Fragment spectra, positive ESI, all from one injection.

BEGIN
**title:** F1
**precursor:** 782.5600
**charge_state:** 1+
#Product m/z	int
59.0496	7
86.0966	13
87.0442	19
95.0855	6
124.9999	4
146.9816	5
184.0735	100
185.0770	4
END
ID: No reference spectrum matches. No confident formula. By mass alone: 95.0855 C7H11+, 87.0442 C4H7O2+, 86.0966 C5H12N+, 59.0496 C3H7O+. Eluted at 7.4 min.

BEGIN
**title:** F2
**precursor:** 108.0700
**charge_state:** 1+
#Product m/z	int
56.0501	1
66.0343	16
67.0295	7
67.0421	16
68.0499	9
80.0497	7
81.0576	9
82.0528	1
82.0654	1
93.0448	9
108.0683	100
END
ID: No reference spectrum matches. No confident formula. By mass alone: 93.0448 C5H5N2+, 80.0497 C5H6N+, 68.0499 C4H6N+, 67.0295 C3H3N2+, 66.0343 C4H4N+. Eluted at 7.5 min.

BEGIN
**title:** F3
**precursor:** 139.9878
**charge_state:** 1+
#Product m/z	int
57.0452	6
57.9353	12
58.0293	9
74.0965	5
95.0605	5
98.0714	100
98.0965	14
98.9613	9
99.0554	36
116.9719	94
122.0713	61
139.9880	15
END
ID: Reads as inorganic or metal-containing ion. This scan alone may not settle the call. Confidence 0.78. Eluted at 7.6 min.

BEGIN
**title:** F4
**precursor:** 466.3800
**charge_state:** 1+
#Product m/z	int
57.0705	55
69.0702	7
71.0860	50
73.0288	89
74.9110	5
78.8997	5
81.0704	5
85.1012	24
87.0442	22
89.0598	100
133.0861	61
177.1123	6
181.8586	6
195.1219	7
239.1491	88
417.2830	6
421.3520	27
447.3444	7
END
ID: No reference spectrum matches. No confident formula. By mass alone: 89.0598 C4H9O2+, 87.0442 C4H7O2+, 85.1012 C6H13+, 81.0704 C6H9+, 73.0288 C3H5O2+, 71.0860 C5H11+, 69.0702 C5H9+, 57.0705 C4H9+. Commonly read as 89.0598 (polyethylene glycol unit), though other structures fit. Eluted at 7.4 min.

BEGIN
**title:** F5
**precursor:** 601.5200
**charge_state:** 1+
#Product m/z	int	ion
57.0705	8	C4H9+
59.0497	6	C3H7O+
67.0548	8	C5H7+
69.0704	5	C5H9+
71.0859	9	C5H11+
73.0286	10	C3H5O2+
81.0701	24	C6H9+
81.8843	6
85.1012	8	C6H13+
95.0855	29	C7H11+
109.1012	11	C8H13+
119.0848	5	C9H11+
135.1171	6	C10H15+
195.9635	9
261.1460	36
499.1534	7
502.9431	8
601.5227	100	precursor
END
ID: Tentative composition C39H69O4+. Confidence 0.51. Eluted at 7.4 min.

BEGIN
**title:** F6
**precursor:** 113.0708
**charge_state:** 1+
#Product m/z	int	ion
54.0344	12	C3H4N+ (C2H5NO lost)
69.0451	8	C3H5N2+ (C2H4O lost)
70.0655	9	C4H8N+ (HNCO lost)
71.0607	12	C3H7N2+ (C2H2O lost)
72.0811	7
83.0606	100	C4H7N2+ (CH2O lost)
89.0021	5
96.0808	8
113.0710	26	precursor
END
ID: Likely formula C5H8N2O ([M+H]+, ion C5H9N2O+). Confidence 0.77. Eluted at 7.6 min.

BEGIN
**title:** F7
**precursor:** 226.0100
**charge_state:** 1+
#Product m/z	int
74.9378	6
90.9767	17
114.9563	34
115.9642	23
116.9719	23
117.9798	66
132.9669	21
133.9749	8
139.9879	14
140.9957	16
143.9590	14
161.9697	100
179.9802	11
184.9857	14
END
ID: Reads as inorganic or metal-containing ion. Confidence 0.80. Eluted at 7.6 min.

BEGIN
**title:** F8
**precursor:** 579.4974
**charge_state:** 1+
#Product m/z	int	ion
59.0496	6	C3H7O+
67.0546	2	C5H7+
69.0704	1	C5H9+
71.0861	3	C5H11+
79.0283	2
81.0703	3	C6H9+
83.0857	2	C6H11+
87.0442	21	C4H7O2+
95.0857	2	C7H11+
115.1260	2
197.7655	2
310.3119	2
324.2892	2
382.0000	2
579.4963	100	precursor
END
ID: Tentative composition C36H67O5+. Another ion of the same compound would help confirm this. Confidence 0.52. Eluted at 7.5 min.

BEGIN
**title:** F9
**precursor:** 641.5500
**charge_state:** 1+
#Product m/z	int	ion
57.0340	10	C3H5O+
57.0705	11	C4H9+
59.0497	25	C3H7O+
69.0702	8	C5H9+
71.0858	9	C5H11+
73.0287	36	C3H5O2+
81.0702	11	C6H9+
85.1014	7	C6H13+
87.0443	26	C4H7O2+
89.0600	12
95.0857	12	C7H11+
109.1011	10	C8H13+
133.0861	9
133.1017	8
135.1168	8	C10H15+
161.1329	6	C12H17+
170.1172	7
301.3754	6
329.2449	100	C20H34NaO2+
397.3834	21	C29H49+
398.3868	10
641.5516	56	precursor
END
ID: Tentatively 10-icosanoyloxyicosa-11,14-dienoic acid, CCCCCC=CCC=CC(CCCCCCCCC(=O)O)OC(=O)CCCCCCCCCCCCCCCCCCC or a related isomer (C40H74O4, [M+Na]+). Confidence 0.51. Eluted at 7.5 min.
Chance of each structure for C40H74O4 [M+Na]+: 10-icosanoyloxyicosa-11,14-dienoic acid, CCCCCC=CCC=CC(CCCCCCCCC(=O)O)OC(=O)CCCCCCCCCCCCCCCCCCC 51% | none of these 49%

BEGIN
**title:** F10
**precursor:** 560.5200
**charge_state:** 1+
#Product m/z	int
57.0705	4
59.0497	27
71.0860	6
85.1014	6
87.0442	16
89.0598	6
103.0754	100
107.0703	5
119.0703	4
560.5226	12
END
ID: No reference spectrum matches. No confident formula. By mass alone: 89.0598 C4H9O2+, 87.0442 C4H7O2+, 85.1014 C6H13+, 71.0860 C5H11+, 59.0497 C3H7O+. Eluted at 7.4 min.

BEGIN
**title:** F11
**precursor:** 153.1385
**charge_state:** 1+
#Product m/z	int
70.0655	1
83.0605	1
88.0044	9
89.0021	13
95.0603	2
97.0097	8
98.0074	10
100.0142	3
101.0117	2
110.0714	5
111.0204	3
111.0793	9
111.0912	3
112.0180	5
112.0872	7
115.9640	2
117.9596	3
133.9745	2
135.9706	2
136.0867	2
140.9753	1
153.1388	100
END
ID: Ion formula C9H17N2+; adduct and structure open. This scan alone may not settle the call. Eluted at 7.5 min.

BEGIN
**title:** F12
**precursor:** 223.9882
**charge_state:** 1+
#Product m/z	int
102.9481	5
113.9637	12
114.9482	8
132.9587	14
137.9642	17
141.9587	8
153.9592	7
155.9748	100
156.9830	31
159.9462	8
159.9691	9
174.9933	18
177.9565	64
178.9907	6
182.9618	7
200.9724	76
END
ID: Reads as inorganic or metal-containing ion. Confidence 0.80. Eluted at 7.7 min.

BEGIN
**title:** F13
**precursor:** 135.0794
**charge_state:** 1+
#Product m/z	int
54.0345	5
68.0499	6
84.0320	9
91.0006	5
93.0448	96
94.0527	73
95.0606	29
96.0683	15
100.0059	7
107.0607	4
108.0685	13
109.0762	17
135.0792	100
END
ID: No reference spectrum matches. No confident formula. Precursor loses HCN to 108.0685. By mass alone: 95.0606 C5H7N2+, 93.0448 C5H5N2+, 68.0499 C4H6N+. Eluted at 7.5 min.

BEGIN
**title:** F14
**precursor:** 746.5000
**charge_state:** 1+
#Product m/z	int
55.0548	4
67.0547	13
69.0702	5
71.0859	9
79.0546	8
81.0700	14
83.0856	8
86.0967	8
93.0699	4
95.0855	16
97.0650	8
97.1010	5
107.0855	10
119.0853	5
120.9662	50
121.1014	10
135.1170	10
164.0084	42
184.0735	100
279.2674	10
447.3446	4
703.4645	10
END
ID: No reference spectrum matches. No confident formula. By mass alone: 135.1170 C10H15+, 119.0853 C9H11+, 107.0855 C8H11+, 97.0650 C6H9O+, 95.0855 C7H11+, 86.0967 C5H12N+, 83.0856 C6H11+, 81.0700 C6H9+, 79.0546 C6H7+, 71.0859 C5H11+, 69.0702 C5H9+, 67.0547 C5H7+. Eluted at 7.5 min.

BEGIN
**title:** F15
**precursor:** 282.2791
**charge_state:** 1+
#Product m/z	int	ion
55.0547	8	C4H7+
57.0704	23	C4H9+
60.0449	15	C2H6NO+
69.0702	21	C5H9+
71.0860	17	C5H11+
83.0857	25	C6H11+
85.1012	16	C6H13+
89.0598	7
97.1011	17	C7H13+
111.1167	11	C8H15+
240.2686	30	C16H34N+ (C2H2O lost)
242.2843	100
282.2788	88	precursor
END
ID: Tentative composition C18H36NO+. Confidence 0.61. Eluted at 7.6 min.
Chance of each structure for C18H37NO2 [M+H-H2O]+: N-[(2S,3R)-3-hydroxyhexadecan-2-yl]acetamide, CCCCCCCCCCCCCC(O)C(C)NC(C)=O 13% | N-(16-hydroxyhexadecyl)acetamide, CC(=O)NCCCCCCCCCCCCCCCCO 5% | N-(1-hydroxyhexadecan-2-yl)acetamide, CCCCCCCCCCCCCCC(CO)NC(C)=O 3% | none of these 79%

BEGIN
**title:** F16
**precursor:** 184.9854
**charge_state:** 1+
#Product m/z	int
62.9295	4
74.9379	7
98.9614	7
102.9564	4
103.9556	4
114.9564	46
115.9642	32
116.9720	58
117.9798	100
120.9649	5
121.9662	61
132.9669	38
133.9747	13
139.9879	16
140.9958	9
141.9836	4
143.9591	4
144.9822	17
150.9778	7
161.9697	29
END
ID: Reads as inorganic or metal-containing ion. Confidence 0.80. Eluted at 7.5 min.

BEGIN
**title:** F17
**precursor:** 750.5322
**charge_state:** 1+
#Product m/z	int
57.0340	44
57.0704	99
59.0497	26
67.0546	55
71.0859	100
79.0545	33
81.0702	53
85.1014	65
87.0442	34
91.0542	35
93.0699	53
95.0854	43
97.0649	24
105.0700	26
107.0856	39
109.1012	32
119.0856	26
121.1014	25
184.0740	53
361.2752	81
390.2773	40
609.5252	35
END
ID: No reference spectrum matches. Tentative formulas, best first: C46H72NO7+ (100% of fragment height). By mass alone: 119.0856 C9H11+, 109.1012 C8H13+, 107.0856 C8H11+, 105.0700 C8H9+, 97.0649 C6H9O+, 95.0854 C7H11+, 93.0699 C7H9+, 91.0542 C7H7+, 87.0442 C4H7O2+, 85.1014 C6H13+, 81.0702 C6H9+, 79.0545 C6H7+, 71.0859 C5H11+, 67.0546 C5H7+, 59.0497 C3H7O+, 57.0704 C4H9+, 57.0340 C3H5O+. Commonly read as 91.0542 (benzyl or tropylium), though other structures fit. Eluted at 7.6 min.

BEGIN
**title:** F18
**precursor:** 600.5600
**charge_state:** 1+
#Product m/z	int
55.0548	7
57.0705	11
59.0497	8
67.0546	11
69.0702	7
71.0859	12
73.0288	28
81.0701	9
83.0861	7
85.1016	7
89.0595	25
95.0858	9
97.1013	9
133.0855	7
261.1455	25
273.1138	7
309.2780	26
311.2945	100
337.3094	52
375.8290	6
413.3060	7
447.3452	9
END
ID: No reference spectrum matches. No confident formula. By mass alone: 97.1013 C7H13+, 95.0858 C7H11+, 89.0595 C4H9O2+, 85.1016 C6H13+, 83.0861 C6H11+, 81.0701 C6H9+, 73.0288 C3H5O2+, 71.0859 C5H11+, 69.0702 C5H9+, 67.0546 C5H7+, 59.0497 C3H7O+, 57.0705 C4H9+, 55.0548 C4H7+. Commonly read as 89.0595 (polyethylene glycol unit), though other structures fit. Eluted at 7.6 min.

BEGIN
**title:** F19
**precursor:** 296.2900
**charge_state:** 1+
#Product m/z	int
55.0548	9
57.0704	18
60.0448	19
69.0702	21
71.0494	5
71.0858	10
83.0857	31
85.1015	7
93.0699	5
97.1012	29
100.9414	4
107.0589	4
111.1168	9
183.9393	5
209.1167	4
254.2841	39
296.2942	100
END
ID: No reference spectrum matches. No confident formula. By mass alone: 93.0699 C7H9+, 85.1015 C6H13+, 83.0857 C6H11+, 71.0858 C5H11+, 71.0494 C4H7O+, 69.0702 C5H9+, 60.0448 C2H6NO+, 57.0704 C4H9+, 55.0548 C4H7+. Eluted at 7.5 min.

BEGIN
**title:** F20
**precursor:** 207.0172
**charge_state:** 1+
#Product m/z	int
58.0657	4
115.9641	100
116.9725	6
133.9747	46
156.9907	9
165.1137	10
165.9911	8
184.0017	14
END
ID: Reads as inorganic or metal-containing ion. This scan alone may not settle the call. Confidence 0.78. Eluted at 7.7 min.

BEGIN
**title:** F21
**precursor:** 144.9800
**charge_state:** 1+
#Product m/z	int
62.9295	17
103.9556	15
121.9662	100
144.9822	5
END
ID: Reads as inorganic or metal-containing ion. This scan alone may not settle the call. Confidence 0.75. Eluted at 7.6 min.

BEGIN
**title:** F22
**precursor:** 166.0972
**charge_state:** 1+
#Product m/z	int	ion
83.0605	19	C4H7N2+ (C4H5NO lost)
107.0605	6	C6H7N2+ (C2H5NO lost)
122.0713	54	C6H8N3+ (C2H4O lost)
124.0870	100	C6H10N3+ (C2H2O lost)
125.0822	84
138.1025	5	C7H12N3+ (CO lost)
148.0869	11	C8H10N3+ (H2O lost)
166.0976	42	precursor
END
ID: Likely formula C8H11N3O ([M+H]+, ion C8H12N3O+). Confidence 0.88. Eluted at 7.6 min.
Chance of each structure for C8H11N3O [M+H]+: N-[(2-methylpyrimidin-4-yl)methyl]acetamide, CC(=O)NCc1ccnc(C)n1 5% | CC(=O)Cc1cnc(C)nc1N (in silico) 5% | Cc1ncc(CCC=O)c(N)n1 (in silico) 3% | none of these 87%

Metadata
Species: Homo sapiens
MS platform: Q Exactive
Run details: extract: ethanol-water (9:1); method: C18 positive ESI, Q Exactive; material: arm skin; clinical group: healthy
Data set: Amerindians UrbanizationGradient
MassIVE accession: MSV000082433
